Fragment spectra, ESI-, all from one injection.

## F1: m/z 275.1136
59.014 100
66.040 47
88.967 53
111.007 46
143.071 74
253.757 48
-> Tentative composition C12H19O7-. This scan alone may not settle the call. The spectrum may be mixed. Elutes at 164 s. CE 30.

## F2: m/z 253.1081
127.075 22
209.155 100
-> Tentative composition C13H17O5-. This ion alone may not settle the call. The spectrum may be mixed. Elutes at 164 s. CE 30.

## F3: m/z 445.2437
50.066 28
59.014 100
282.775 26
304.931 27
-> Tentative composition C22H37O9-. This scan alone may not settle the call. Estimated probability 0.74. The spectrum may be mixed. Elutes at 164 s. CE 30.
Peak assignments: 59.014 C2H3O2-

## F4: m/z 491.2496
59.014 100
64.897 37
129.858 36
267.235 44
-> Tentative composition C23H39O11-. This scan alone may not settle the call. The spectrum may be mixed. Elutes at 164 s. CE 30.

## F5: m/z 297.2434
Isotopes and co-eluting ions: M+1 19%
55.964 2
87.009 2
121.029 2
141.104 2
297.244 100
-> Tentative composition C18H33O3-. This scan alone may not settle the call. Elutes at 165 s. CE 30.

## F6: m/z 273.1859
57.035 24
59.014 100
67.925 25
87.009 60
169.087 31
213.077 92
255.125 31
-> Formula: undetermined. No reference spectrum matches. The spectrum may be mixed. Elutes at 165 s. CE 30.

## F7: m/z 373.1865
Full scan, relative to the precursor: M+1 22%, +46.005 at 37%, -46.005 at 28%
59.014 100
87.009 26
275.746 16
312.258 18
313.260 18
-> Tentative composition C18H29O8-. Estimated probability 0.89. Elutes at 165 s. CE 30.
Peak assignments: 87.009 C3H3O3-; 59.014 C2H3O2-

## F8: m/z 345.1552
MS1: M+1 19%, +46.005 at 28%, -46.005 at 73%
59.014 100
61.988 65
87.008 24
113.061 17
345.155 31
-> Tentative composition C16H25O8-. Estimated probability 0.77. Elutes at 165 s. CE 30.
Peak assignments: 345.155 C16H25O8- precursor; 113.061 C6H9O2-; 87.008 C3H3O3-; 59.014 C2H3O2-

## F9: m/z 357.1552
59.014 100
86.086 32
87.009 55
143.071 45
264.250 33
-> Tentative composition C17H25O8-. Estimated probability 0.52. The spectrum may be mixed. Elutes at 165 s. CE 30.
Peak assignments: 143.071 C7H11O3-; 87.009 C3H3O3-; 59.014 C2H3O2-

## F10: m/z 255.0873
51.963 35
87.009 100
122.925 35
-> Tentative composition C12H15O6-. Estimated probability 0.87. The spectrum may be mixed. Elutes at 165 s. CE 30.
Peak assignments: 87.009 C3H3O3- (loss of C9H12O3)

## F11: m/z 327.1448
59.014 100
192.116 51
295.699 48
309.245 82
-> Tentative composition C16H23O7-. Estimated probability 0.64. The spectrum may be mixed. Elutes at 165 s. CE 30.
Peak assignments: 192.116 C12H16O2-•; 59.014 C2H3O2-

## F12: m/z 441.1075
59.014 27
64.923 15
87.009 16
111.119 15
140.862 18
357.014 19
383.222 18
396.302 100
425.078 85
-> Formula: undetermined. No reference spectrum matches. The spectrum may be mixed. Elutes at 165 s. CE 30.

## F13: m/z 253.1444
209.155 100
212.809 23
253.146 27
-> Ion C14H21O4-, likely [M-H]- of C14H22O4; structure open. This scan alone may not settle the call. Estimated probability 0.74. The spectrum may be mixed. Elutes at 165 s. CE 30.
Chance of each structure for C14H22O4 [M-H]-: C=C1C(=O)OC(CCCCCCCC)C1C(=O)O 0.25; none of these 0.75
Peak assignments: 253.146 C14H21O4- precursor; 209.155 C13H21O2- (loss of CO2)

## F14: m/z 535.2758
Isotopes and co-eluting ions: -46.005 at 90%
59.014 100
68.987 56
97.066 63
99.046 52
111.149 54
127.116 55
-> Tentative composition C25H43O12-. This ion alone may not settle the call. Estimated probability 0.62. Elutes at 165 s. CE 30.
Peak assignments: 99.046 C5H7O2-; 97.066 C6H9O-; 59.014 C2H3O2-

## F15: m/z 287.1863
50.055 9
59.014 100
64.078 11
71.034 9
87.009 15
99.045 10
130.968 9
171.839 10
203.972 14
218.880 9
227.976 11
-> The ion is C15H27O5-. This scan alone may not settle the call. Estimated probability 0.93. The spectrum may be mixed. Elutes at 166 s. CE 30.
Peak assignments: 99.045 C5H7O2- (loss of C10H20O3); 87.009 C3H3O3-; 59.014 C2H3O2-

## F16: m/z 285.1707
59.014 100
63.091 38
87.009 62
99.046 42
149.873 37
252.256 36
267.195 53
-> Tentative composition C15H25O5-. Estimated probability 0.62. The spectrum may be mixed. Elutes at 166 s. CE 30.
Peak assignments: 99.046 C5H7O2- (loss of C10H18O3); 87.009 C3H3O3- (loss of C12H22O2); 59.014 C2H3O2-

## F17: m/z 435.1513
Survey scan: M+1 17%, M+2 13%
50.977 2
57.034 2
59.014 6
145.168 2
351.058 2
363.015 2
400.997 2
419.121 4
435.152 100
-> Formula candidates: C29H24O2P- (score 0.67, explains 59%); C19H23N4O8- (score 0.31, explains 59%). If right, neutral C29H25O2P, [M-H]-. Under C29H24O2P-: assigned ions: 419.121 C28H20O2P-, 351.058 C23H12O2P-. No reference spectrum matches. Elutes at 166 s. CE 30.

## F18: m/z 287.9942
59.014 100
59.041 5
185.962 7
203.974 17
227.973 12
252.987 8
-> Neutral losses: C2H4O2 to 227.973. Formula candidates: C8H8N3O5P2- (score 0.20, explains 70%). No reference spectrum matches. Elutes at 166 s. CE 30.

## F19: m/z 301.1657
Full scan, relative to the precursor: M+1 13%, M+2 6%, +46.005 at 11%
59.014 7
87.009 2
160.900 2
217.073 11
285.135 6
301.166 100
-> The ion is C15H25O6-. This scan alone may not settle the call. Estimated probability 0.98. Elutes at 166 s. CE 30.
Peak assignments: 301.166 C15H25O6- precursor; 285.135 C14H21O6- (loss of CH4); 217.073 C9H13O6- (loss of C6H12); 87.009 C3H3O3-; 59.014 C2H3O2-

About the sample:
Mass spectrometer: Thermo Orbitrap ID-X Tribrid
Run details: run type: pooled QC; method: negative mode lipidomics, C18; chromatography: Reversed phase; Thermo Accucore Vanquish C18+ UHPLC (100 x 2.1mm, 1.5um); material: Worms
Project: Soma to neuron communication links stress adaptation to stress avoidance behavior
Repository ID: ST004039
